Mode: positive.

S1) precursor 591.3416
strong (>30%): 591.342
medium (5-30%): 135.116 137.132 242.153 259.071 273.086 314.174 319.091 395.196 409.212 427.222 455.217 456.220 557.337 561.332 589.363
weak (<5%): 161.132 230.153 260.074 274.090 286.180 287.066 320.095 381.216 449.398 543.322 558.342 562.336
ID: Candidate ion formulas, none certain: C35H47N2O6+ (score 0.11, explains 80%). Neutral losses: CH2O to 561.332. Low-mass fragments fit 161.132 C12H17+, 137.132 C10H17+. Observed at 14.3 min.

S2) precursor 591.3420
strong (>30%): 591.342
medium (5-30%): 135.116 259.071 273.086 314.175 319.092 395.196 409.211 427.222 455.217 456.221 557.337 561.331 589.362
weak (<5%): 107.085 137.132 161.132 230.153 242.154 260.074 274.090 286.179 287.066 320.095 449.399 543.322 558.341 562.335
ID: Candidate ion formulas, none certain: C35H47N2O6+ (score 0.10, explains 80%). Neutral losses: CH2O to 561.331. Low-mass fragments fit 161.132 C12H17+, 137.132 C10H17+, 107.085 C8H11+. Observed at 14.3 min.

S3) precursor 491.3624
strong (>30%): 459.336 [C31H43N2O+ loss of CH4O] 491.363 [C32H47N2O2+ (precursor)]
medium (5-30%): 427.310 [C30H39N2+ loss of C2H8O2] 428.313 460.340
weak (<5%): 173.132 [C13H17+] 258.184 [C17H24NO+] 291.186 [C20H23N2+] 461.343 488.278 489.347
ID: Best ion formula, uncertain: C32H47N2O2+. Observed at 14.0 min.

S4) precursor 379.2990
strong (>30%): 107.085 [C8H11+] 109.101 [C8H13+] 361.288 [C27H37+ loss of H2O] 365.319 379.298 [C27H39O+ (precursor)]
medium (5-30%): 81.070 [C6H9+] 95.086 [C7H11+] 105.070 [C8H9+] 119.085 [C9H11+] 121.101 123.117 [C9H15+] 133.101 [C10H13+] 135.116 145.101 [C11H13+] 147.116 [C11H15+] 149.132 [C11H17+] 157.100 [C12H13+] 159.116 [C12H15+] 161.132 [C12H17+] 171.117 [C13H15+] 185.131 [C14H17+] 187.146 201.162 [C15H21+] 213.163 [C16H21+] 215.178 [C16H23+] 227.179 [C17H23+] 257.225 [C19H29+] 362.292
ID: Ion formula C27H39O+; adduct and structure open. This ion alone may not settle the call. Observed at 14.4 min.

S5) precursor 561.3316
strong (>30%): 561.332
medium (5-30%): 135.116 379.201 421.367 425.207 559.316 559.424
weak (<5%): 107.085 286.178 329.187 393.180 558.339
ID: Low-mass fragments fit 107.085 C8H11+. Observed at 14.4 min.

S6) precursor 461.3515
strong (>30%): 429.326 [C30H41N2+ loss of CH4O] 461.352 [C31H45N2O+ (precursor)]
medium (5-30%): 293.201 [C20H25N2+] 430.329
weak (<5%): 173.132 294.206 295.216 [C20H27N2+] 307.216 [C21H27N2+] 321.232 [C22H29N2+] 431.333 459.336
ID: Best ion formula, uncertain: C31H45N2O+. Observed at 14.0 min.

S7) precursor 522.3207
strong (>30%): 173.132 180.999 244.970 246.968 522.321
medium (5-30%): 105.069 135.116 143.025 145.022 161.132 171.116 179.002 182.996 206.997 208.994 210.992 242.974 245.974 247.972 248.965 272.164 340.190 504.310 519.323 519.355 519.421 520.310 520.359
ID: Neutral losses: H2O to 504.310. Low-mass fragments fit 173.132 C13H17+, 171.116 C13H15+, 161.132 C12H17+, 105.069 C8H9+. Observed at 14.2 min.

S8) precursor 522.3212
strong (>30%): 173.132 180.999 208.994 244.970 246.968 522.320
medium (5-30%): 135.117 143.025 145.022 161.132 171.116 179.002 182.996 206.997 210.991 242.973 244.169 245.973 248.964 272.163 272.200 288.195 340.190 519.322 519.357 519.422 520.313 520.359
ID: Low-mass fragments fit 173.132 C13H17+, 171.116 C13H15+, 161.132 C12H17+. Observed at 14.1 min.

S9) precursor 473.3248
strong (>30%): 329.246 [C22H33O2+]
medium (5-30%): 95.085 [C7H11+] 107.085 [C8H11+] 109.101 [C8H13+] 121.101 135.116 149.132 [C11H17+] 231.137 [C15H19O2+] 330.250 347.258 [C22H35O3+]
weak (<5%): 93.070 123.116 [C9H15+] 127.075 133.101 137.132 [C10H17+] 145.101 163.148 [C12H19+] 177.163 [C13H21+] 331.253 348.260
ID: Likely formula C29H44O5 ([M+H]+, ion C29H45O5+). Observed at 14.2 min.

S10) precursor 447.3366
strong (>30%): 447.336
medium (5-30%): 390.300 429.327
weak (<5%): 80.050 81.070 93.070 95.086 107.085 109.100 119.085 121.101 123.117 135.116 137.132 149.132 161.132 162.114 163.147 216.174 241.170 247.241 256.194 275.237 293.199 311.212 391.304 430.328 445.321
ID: Neutral losses: H2O to 429.327. Low-mass fragments fit 163.147 C12H19+, 161.132 C12H17+, 149.132 C11H17+, 123.117 C9H15+, 119.085 C9H11+, 109.100 C8H13+, 107.085 C8H11+, 95.086 C7H11+, 93.070 C7H9+, 81.070 C6H9+, 80.050 C5H6N+. Observed at 14.1 min.

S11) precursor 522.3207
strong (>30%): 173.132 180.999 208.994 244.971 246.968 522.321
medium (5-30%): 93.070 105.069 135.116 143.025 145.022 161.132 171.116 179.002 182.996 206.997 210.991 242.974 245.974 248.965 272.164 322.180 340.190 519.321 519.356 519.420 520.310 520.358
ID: Low-mass fragments fit 173.132 C13H17+, 171.116 C13H15+, 161.132 C12H17+, 105.069 C8H9+, 93.070 C7H9+. Observed at 14.1 min.

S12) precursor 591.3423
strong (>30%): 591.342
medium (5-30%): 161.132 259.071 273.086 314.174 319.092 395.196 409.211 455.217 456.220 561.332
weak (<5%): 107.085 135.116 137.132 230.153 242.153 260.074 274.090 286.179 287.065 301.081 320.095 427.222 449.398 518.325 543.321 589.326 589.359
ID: Neutral losses: CH2O to 561.332. Low-mass fragments fit 161.132 C12H17+, 137.132 C10H17+, 107.085 C8H11+. Observed at 14.3 min.

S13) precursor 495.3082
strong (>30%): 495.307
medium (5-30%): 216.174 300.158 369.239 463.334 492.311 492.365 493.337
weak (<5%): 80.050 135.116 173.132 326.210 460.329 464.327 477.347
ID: Best ion formula, uncertain: C29H44NaO5+. This ion alone may not settle the call. Observed at 14.3 min.

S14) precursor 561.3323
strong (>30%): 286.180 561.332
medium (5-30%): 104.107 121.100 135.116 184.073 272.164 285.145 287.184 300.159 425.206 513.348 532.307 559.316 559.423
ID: Candidate ion formulas, none certain: C34H45N2O5+ (score 0.14, explains 95%). Low-mass fragments fit 104.107 C5H14NO+. Possible markers: 104.107 (choline). Observed at 14.2 min.

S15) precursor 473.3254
strong (>30%): 329.247 [C22H33O2+]
medium (5-30%): 95.085 [C7H11+] 107.086 [C8H11+] 109.101 [C8H13+] 121.101 123.116 [C9H15+] 135.117 149.132 [C11H17+] 177.163 [C13H21+] 231.137 [C15H19O2+] 330.250 347.257 [C22H35O3+]
weak (<5%): 81.070 93.070 [C7H9+] 127.075 133.100 137.132 [C10H17+] 163.148 [C12H19+] 191.106 348.261
ID: Likely formula C29H44O5 ([M+H]+, ion C29H45O5+). Observed at 14.3 min.

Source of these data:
Organism: Dysidea (sponge)
Setting: Solomon Islands
Extract: dichloromethane-methanol (1:1)
Material: frozen sponge tissue
Method: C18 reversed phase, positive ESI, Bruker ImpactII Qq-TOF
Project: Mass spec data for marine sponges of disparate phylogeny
